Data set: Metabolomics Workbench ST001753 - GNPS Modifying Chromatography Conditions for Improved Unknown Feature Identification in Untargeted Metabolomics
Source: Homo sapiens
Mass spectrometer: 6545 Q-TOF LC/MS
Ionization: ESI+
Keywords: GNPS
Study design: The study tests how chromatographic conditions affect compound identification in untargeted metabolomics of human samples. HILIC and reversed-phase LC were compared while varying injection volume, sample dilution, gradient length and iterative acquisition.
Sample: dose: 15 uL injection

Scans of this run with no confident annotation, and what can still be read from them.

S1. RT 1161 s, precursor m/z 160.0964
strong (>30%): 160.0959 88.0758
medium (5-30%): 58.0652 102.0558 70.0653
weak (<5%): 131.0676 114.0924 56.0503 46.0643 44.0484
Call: Tentatively Betonicine, C[N+]1(C)CC(O)CC1C(=O)[O-] (C7H13NO3, [M+H]+).
Chance of each structure for C7H13NO3 [M+H]+: Betonicine, C[N+]1(C)CC(O)CC1C(=O)[O-]: 0.68; something else: 0.32
Peak formulas, by exact mass: 44.0484 = C2H6N+; 46.0643 = C2H8N+; 56.0503 = C3H6N+; 58.0652 = C3H8N+; 70.0653 = C4H8N+ loss of C3H6O3; 88.0758 = C4H10NO+ loss of C3H4O2; 102.0558 = C4H8NO2+ loss of C3H6O; 114.0924 = C6H12NO+ loss of CH2O2; 160.0959 = precursor

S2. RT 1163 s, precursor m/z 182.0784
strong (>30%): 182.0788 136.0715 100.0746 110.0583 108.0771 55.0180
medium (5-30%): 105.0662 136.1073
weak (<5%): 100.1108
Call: Tentative composition C7H13NNaO3+. This scan alone may not settle the call.
Peak formulas, by exact mass: 55.0180 = C3H3O+; 100.0746 = C5H10NO+ loss of C2H3NaO2; 110.0583 = C4H9NNaO+ loss of C3H4O2; 182.0788 = precursor

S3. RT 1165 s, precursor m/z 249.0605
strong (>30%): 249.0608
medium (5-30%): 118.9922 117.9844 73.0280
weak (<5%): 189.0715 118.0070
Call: Mass differences fit C6H8O6 to 73.0280. Fragments with one fitting formula: 73.0280 C3H5O2+.

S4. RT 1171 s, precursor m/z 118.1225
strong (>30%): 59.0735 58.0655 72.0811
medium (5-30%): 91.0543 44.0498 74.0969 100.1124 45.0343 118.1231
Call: Likely N,N-Diethylethanolamine, CCN(CC)CCO (C6H15NO, [M+H]+). Class: Organonitrogen compounds.
Chance of each structure for C6H15NO [M+H]+: N,N-Diethylethanolamine, CCN(CC)CCO: 0.79; something else: 0.21
Peak formulas, by exact mass: 44.0498 = C2H6N+ loss of C4H10O; 45.0343 = C2H5O+ loss of C4H11N; 58.0655 = C3H8N+ loss of C3H8O; 72.0811 = C4H10N+ loss of C2H6O; 74.0969 = C4H12N+ loss of C2H4O; 100.1124 = C6H14N+ loss of H2O; 118.1231 = precursor

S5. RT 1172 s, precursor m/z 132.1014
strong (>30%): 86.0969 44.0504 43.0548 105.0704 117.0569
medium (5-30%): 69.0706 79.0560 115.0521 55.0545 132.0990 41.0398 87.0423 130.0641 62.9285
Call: Likely Leucine, CC(C)CC(N)C(=O)O or a close isomer (C6H13NO2, [M+H]+).
Chance of each structure for C6H13NO2 [M+H]+: Leucine, CC(C)CC(N)C(=O)O: 0.76; something else: 0.24
Peak formulas, by exact mass: 43.0548 = C3H7+ loss of C3H7NO2; 44.0504 = C2H6N+ loss of C4H8O2; 55.0545 = C4H7+ loss of C2H7NO2; 69.0706 = C5H9+ loss of CH5NO2; 86.0969 = C5H12N+ loss of CH2O2

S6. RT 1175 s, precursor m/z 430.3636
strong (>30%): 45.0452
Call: Formula candidates: C23H48N3O4+, score 0.46.

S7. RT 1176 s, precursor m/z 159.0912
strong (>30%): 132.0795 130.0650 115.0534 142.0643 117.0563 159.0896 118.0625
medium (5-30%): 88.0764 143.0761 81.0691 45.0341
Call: The ion is C10H11N2+.
Peak formulas, by exact mass: 81.0691 = C6H9+ loss of C4H2N2; 115.0534 = C9H7+ loss of CH4N2; 117.0563 = C8H7N+•; 130.0650 = C9H8N+ loss of CH3N; 142.0643 = C10H8N+ loss of NH3

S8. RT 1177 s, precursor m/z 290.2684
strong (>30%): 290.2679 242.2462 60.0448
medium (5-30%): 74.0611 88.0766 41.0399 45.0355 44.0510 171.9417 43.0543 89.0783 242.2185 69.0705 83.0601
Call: Tentative composition C16H36NO3+.
Peak formulas, by exact mass: 43.0543 = C3H7+; 60.0448 = C2H6NO+; 69.0705 = C5H9+; 88.0766 = C4H10NO+; 242.2462 = C15H32NO+ loss of CH4O2; 290.2679 = precursor
